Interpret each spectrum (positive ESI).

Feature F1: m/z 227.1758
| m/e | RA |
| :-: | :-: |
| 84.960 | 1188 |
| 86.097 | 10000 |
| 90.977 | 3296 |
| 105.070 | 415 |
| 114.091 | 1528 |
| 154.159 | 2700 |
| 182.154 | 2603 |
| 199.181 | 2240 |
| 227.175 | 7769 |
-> Likely formula C12H22N2O2 ([M+H]+, ion C12H23N2O2+). Likely class: Carboxylic acids and derivatives. Estimated probability 0.75. Elutes at 2.9 min.
Peak assignments: m/z 86.097 C5H12N+ (C7H11NO2 lost) | m/z 105.070 C8H9+ (C4H14N2O2 lost) | m/z 114.091 C6H12NO+ (C6H11NO lost) | m/z 154.159 C10H20N+ (C2H3NO2 lost) | m/z 182.154 C11H20NO+ (CH3NO lost) | m/z 199.181 C11H23N2O+ (CO lost) | m/z 227.175 precursor
Structure candidates for C12H22N2O2 [M+H]+, most likely first: Cyclo(L-leucyl-leucyl), CC(C)CC1NC(=O)C(CC(C)C)NC1=O: 44% | Cyclo-(Leu-Ile), CCC(C)C1N=C(O)C(CC(C)C)N=C1O: 10% | cyclo(L-isoleucyl-isoleucyl), CCC(C)C1NC(=O)C(C(C)CC)NC1=O: 6% | none of these: 40%

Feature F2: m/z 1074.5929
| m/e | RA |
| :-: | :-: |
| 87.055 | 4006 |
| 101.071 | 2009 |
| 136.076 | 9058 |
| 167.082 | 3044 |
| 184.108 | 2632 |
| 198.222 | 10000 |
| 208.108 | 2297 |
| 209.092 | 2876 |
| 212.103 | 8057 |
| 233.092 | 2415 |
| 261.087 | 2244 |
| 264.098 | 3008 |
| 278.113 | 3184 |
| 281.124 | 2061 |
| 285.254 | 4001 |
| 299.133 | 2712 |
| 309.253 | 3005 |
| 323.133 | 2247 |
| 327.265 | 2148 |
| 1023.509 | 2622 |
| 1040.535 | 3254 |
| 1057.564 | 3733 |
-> [M+NH4]+ of C49H76N12O14; a weak lead is Maribasin A, CC(C)CCCCCCCCCC1CC(=O)NC(CC(N)=O)C(=O)NC(Cc2ccc(O)cc2)C(=O)NC(CC(N)=O)C(=O)NC(CO)C(=O)NC(CC(N)=O)C(=O)NC(CCC(N)=O)C(=O)N2CCCC2C(=O)N1 or something close to it. Estimated probability 0.51. Elutes at 4.1 min.
Peak assignments: m/z 87.055 C3H7N2O+ | m/z 101.071 C4H9N2O+ | m/z 136.076 C8H10NO+ | m/z 167.082 C8H11N2O2+ | m/z 184.108 C8H14N3O2+ | m/z 198.222 C13H28N+ | m/z 208.108 C10H14N3O2+ | m/z 209.092 C10H13N2O3+ | m/z 212.103 C9H14N3O3+ | m/z 233.092 C12H13N2O3+ | m/z 261.087 C13H13N2O4+ | m/z 264.098 C12H14N3O4+ | m/z 278.113 C13H16N3O4+ | m/z 285.254 C16H33N2O2+ | m/z 309.253 C18H33N2O2+ | m/z 327.265 C18H35N2O3+

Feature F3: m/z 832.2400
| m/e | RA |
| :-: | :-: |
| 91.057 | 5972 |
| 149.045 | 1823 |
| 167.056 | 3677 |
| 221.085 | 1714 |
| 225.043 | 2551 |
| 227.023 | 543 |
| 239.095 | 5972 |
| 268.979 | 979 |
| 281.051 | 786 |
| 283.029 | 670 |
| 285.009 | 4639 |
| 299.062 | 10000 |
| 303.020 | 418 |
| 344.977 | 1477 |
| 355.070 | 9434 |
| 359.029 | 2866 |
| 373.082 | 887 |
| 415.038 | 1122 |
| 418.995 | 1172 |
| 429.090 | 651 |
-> Reads as siloxane background ion. Estimated probability 0.95. Elutes at 6.1 min.

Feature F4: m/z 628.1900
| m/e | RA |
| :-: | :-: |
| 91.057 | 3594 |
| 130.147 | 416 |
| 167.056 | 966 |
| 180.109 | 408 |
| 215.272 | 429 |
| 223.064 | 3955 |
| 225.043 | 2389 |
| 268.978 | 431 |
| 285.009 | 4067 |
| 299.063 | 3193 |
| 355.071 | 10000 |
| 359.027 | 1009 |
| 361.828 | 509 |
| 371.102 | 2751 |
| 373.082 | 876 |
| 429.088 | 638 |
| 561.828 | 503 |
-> Reads as siloxane background ion. Estimated probability 0.95. Elutes at 5.8 min.

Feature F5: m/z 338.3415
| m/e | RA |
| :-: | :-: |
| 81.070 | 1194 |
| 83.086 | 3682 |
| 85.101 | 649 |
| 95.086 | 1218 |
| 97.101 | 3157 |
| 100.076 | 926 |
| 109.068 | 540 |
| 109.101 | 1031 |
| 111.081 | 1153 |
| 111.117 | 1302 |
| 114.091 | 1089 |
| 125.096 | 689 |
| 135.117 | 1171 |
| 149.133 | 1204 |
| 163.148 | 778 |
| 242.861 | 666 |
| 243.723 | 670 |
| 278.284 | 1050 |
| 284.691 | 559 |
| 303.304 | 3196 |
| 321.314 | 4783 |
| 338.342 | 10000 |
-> The ion is C22H44NO+. Likely class: Fatty Acyls. Estimated probability 1.00. Elutes at 5.6 min.
Peak assignments: m/z 81.070 C6H9+ | m/z 83.086 C6H11+ | m/z 85.101 C6H13+ | m/z 95.086 C7H11+ | m/z 97.101 C7H13+ | m/z 100.076 C5H10NO+ | m/z 109.101 C8H13+ | m/z 111.081 C7H11O+ | m/z 111.117 C8H15+ | m/z 114.091 C6H12NO+ | m/z 125.096 C8H13O+ | m/z 135.117 C10H15+ | m/z 149.133 C11H17+ (C11H27NO lost) | m/z 163.148 C12H19+ (C10H25NO lost) | m/z 278.284 C19H36N+ (C3H8O lost) | m/z 303.304 C22H39+ (H2O + NH3 lost) | m/z 338.342 precursor

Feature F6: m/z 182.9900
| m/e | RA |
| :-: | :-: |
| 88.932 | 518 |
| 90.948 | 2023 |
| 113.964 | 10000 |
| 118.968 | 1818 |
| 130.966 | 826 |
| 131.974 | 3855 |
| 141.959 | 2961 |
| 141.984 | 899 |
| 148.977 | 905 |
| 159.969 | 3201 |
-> Reads as inorganic or metal-containing ion. Estimated probability 0.80. Elutes at 6.0 min.

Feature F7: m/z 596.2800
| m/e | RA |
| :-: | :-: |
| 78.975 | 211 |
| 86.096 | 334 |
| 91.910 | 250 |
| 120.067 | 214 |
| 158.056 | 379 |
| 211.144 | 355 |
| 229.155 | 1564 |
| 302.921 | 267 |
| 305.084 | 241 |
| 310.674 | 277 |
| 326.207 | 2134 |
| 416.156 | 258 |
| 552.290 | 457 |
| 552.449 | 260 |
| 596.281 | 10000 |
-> Mass differences fit CO2 to 552.290. Low-mass fragments fit 86.096 C5H12N+. Often a marker: 86.096 (leucine or isoleucine immonium); isomers are possible. No formula scored well. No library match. Elutes at 2.7 min.

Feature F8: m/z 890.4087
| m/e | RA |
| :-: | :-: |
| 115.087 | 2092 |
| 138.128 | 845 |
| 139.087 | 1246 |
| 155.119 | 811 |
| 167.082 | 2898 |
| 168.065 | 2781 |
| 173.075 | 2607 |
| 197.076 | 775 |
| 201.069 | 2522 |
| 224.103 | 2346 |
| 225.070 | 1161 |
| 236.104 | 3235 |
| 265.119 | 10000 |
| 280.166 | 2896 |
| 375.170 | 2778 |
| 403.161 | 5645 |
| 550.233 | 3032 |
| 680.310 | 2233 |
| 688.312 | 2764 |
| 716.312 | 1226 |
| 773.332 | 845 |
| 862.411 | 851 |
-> Low-mass fragments fit 167.082 C8H11N2O2+, 155.119 C8H15N2O+, 139.087 C7H11N2O+, 138.128 C9H16N+, 115.087 C5H11N2O+. No formula scored well. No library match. Elutes at 3.5 min.

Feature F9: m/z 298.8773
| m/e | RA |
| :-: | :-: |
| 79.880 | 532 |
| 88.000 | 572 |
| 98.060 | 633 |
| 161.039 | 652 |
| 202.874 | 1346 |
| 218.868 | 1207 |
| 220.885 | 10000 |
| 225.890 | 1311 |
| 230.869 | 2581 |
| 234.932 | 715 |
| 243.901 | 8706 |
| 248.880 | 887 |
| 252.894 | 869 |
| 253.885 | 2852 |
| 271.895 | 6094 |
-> Reads as inorganic or metal-containing ion. Estimated probability 0.80. Elutes at 7.9 min.

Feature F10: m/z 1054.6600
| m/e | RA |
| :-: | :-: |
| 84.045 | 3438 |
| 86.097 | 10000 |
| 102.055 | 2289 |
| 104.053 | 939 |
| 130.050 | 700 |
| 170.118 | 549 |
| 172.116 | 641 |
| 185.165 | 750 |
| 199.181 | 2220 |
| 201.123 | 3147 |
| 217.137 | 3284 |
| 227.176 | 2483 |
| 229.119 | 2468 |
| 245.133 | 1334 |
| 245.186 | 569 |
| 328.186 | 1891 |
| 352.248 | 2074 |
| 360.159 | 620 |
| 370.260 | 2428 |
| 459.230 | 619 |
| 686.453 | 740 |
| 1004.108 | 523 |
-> Low-mass fragments fit 170.118 C9H16NO2+, 130.050 C5H8NO3+, 102.055 C4H8NO2+, 86.097 C5H12N+, 84.045 C4H6NO+. Often a marker: 86.097 (leucine or isoleucine immonium), 84.045 (glutamate or glutamine fragment); isomers are possible. No formula scored well. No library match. Elutes at 5.7 min.

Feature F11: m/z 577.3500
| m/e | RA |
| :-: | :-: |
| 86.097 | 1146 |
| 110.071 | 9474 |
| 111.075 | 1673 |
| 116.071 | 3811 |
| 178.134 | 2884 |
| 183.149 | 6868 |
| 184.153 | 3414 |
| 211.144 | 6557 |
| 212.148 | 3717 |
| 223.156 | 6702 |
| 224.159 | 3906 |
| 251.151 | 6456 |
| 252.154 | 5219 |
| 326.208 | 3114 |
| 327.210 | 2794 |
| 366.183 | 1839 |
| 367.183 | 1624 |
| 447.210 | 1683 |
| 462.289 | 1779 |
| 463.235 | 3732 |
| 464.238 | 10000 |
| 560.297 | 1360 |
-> Low-mass fragments fit 116.071 C5H10NO2+, 110.071 C5H8N3+, 86.097 C5H12N+. Often a marker: 110.071 (histidine immonium); isomers are possible. No formula scored well. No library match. Elutes at 2.5 min.

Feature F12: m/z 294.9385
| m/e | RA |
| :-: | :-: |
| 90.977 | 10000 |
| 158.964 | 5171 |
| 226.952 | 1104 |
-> Reads as inorganic or metal-containing ion. Estimated probability 0.80. Elutes at 7.6 min.

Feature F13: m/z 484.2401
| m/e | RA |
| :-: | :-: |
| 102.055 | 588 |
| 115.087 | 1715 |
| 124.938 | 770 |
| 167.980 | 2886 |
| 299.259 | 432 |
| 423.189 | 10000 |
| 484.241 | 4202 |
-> Low-mass fragments fit 115.087 C5H11N2O+, 102.055 C4H8NO2+. Tentative formulas, best first: C21H34N5O8+ 0.11. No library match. Elutes at 4.9 min.

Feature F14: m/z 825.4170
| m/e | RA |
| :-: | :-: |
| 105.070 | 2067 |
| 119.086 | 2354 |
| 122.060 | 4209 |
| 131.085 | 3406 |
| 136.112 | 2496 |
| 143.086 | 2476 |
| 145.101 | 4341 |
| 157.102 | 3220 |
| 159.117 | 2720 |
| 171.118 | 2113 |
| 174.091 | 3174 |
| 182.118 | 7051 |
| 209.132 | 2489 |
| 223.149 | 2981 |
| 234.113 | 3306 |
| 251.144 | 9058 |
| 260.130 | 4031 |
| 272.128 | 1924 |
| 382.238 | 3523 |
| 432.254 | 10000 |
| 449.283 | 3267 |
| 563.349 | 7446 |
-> Low-mass fragments fit 171.118 C13H15+, 159.117 C12H15+, 157.102 C12H13+, 145.101 C11H13+, 143.086 C11H11+, 136.112 C9H14N+, 131.085 C10H11+, 122.060 C7H8NO+, 119.086 C9H11+, 105.070 C8H9+. No formula scored well. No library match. Elutes at 4.4 min.

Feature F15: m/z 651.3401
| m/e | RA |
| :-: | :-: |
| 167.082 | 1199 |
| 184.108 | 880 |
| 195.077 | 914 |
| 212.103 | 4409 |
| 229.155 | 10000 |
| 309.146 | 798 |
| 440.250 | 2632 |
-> Tentative composition C32H46N6NaO7+. What was isolated is the M+2 isotope of that ion. Estimated probability 0.50. Elutes at 3.0 min.

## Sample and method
Species: Bacillus
Instrument: Q Exactive
Medium: M solid medium
Setting: 30 C incubation
Strain: 6639
Project: Bacillus 6639
